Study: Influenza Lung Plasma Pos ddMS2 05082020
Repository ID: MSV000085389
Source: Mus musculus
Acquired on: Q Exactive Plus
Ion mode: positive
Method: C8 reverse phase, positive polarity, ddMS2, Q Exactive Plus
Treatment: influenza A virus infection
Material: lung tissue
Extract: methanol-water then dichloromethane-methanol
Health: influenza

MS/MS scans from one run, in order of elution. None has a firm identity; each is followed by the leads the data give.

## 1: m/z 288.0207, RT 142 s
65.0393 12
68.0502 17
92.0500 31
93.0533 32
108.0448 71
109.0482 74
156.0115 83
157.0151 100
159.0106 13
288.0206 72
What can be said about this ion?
Fragments: 156.0115 C6H6NO2S+, 108.0448 C6H6NO+, 92.0500 C6H6N+, 68.0502 C4H6N+. The ion is C10H11ClN3O3S+. (p = 0.92)

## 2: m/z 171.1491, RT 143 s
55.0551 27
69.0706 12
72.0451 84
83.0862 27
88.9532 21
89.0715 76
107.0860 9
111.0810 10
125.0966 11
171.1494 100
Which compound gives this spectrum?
Fragment formulas: 89.0715 C3H9N2O+, 83.0862 C6H11+, 72.0451 C3H6NO+. Likely formula C9H18N2O ([M+H]+, ion C9H19N2O+). (p = 0.89).
Chance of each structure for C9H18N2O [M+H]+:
- 3-Cyclohexyl-1,1-dimethylurea, CN(C)C(=O)NC1CCCCC1: 0.39
- none of these: 0.61

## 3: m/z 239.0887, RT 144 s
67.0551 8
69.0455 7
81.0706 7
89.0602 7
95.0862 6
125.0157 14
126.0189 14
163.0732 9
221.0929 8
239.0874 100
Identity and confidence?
Small ions: 95.0862 C7H11+, 89.0602 C4H9O2+, 81.0706 C6H9+, 69.0455 C3H5N2+, 67.0551 C5H7+. Formula: undetermined. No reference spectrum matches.

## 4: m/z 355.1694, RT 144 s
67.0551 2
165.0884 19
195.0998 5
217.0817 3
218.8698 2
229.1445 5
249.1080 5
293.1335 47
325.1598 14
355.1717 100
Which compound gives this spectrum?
Precursor loses CH2O to 325.1598. Main product ions: 325.1598 C11H22N6NaO4+, 293.1335 C10H18N6NaO3+, 249.1080 C8H14N6NaO2+, 67.0551 C5H7+. Ion formula probably C12H24N6NaO5+. (p = 0.67).
Chance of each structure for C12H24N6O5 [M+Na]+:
- COCN(COC)c1nc(NCO)nc(N(COC)COC)n1: 0.20
- COCNc1nc(N(CO)COC)nc(N(COC)COC)n1: 0.15
- none of these: 0.65

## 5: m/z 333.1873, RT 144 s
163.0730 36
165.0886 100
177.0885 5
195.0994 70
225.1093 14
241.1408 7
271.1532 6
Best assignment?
Peaks explained: 271.1532 C10H19N6O3+, 195.0994 C6H15N2O5+. Likely formula C12H24N6O5 ([M+H]+, ion C12H25N6O5+). (p = 0.88).
Chance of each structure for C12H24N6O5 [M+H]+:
- COCN(COC)c1nc(NCO)nc(N(COC)COC)n1: 0.18
- COCNc1nc(N(CO)COC)nc(N(COC)COC)n1: 0.16
- COCN(C)c1nc(N(CO)COC)nc(N(CO)COC)n1: 0.06
- none of these: 0.60

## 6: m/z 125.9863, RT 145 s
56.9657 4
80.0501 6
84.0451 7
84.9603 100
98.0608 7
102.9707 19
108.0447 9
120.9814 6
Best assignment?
Reads as calcium adduct ion (CaC3H4NO2+). (p = 0.65)

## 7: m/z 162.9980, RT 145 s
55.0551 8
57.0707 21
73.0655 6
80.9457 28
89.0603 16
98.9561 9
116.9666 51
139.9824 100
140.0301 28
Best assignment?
Reads as inorganic or metal-containing ion. (p = 0.80)

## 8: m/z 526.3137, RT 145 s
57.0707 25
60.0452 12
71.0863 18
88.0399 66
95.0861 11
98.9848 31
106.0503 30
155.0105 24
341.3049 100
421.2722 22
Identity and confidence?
Assigned ions: 106.0503 C3H8NO3+, 98.9848 H4O4P+, 88.0399 C3H6NO2+. The ion is C24H49NO9P+. Class: Glycerophospholipids. (p = 1.00)

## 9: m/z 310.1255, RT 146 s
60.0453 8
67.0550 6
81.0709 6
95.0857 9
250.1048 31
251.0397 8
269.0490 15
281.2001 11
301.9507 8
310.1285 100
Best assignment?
Ion formula probably C13H21NNaO6+. Another ion of the same compound would help confirm this.

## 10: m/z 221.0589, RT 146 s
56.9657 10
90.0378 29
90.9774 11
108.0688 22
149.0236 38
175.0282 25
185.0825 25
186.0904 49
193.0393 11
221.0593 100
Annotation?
Precursor loses HCl to 185.0825. The ion is C10H10ClN4+. A better scan would help confirm this.

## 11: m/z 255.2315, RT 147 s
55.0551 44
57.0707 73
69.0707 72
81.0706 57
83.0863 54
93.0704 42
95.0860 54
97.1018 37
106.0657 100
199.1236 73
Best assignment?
Assigned ions: 69.0707 C5H9+, 57.0707 C4H9+. The ion is C16H31O2+. Class: Fatty Acyls. (p = 1.00)

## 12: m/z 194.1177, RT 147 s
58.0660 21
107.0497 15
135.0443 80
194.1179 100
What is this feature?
Precursor loses C3H9N to 135.0443. Fragments: 135.0443 C8H7O2+, 107.0497 C7H7O+, 58.0660 C3H8N+. Likely formula C11H16NO2 ([M]+, ion C11H16NO2+). (p = 0.87).
Chance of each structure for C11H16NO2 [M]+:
- (4-carboxyphenyl)methyl-trimethylazanium, C[N+](C)(C)Cc1ccc(C(=O)O)cc1: 0.57
- (3-carboxyphenyl)methyl-trimethylazanium, C[N+](C)(C)Cc1cccc(C(=O)O)c1: 0.06
- none of these: 0.37

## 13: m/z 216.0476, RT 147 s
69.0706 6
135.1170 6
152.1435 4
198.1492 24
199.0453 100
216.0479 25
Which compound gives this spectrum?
Tentatively 10H-phenothiazine 5-oxide, O=S1c2ccccc2Nc2ccccc21 (C12H9NOS, [M+H]+). Class: Benzothiazines. (p = 0.54).
Chance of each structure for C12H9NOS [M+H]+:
- 10H-phenothiazine 5-oxide, O=S1c2ccccc2Nc2ccccc21: 0.54
- O=S1c2ccc(cc2)Nc2ccc1cc2: 0.15
- 10-oxido-10H-phenothiazin-10-ium, [O-][NH+]1c2ccccc2Sc2ccccc21: 0.05
- none of these: 0.26

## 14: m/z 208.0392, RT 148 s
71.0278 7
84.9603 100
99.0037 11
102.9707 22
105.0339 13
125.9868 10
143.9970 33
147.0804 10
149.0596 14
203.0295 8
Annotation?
Reads as inorganic or metal-containing ion. (p = 0.80)

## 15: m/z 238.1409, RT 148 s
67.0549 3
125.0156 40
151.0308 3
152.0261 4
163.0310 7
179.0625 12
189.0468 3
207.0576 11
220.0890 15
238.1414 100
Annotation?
The ion is C11H21NNaO3+. Another ion of the same compound would help confirm this.
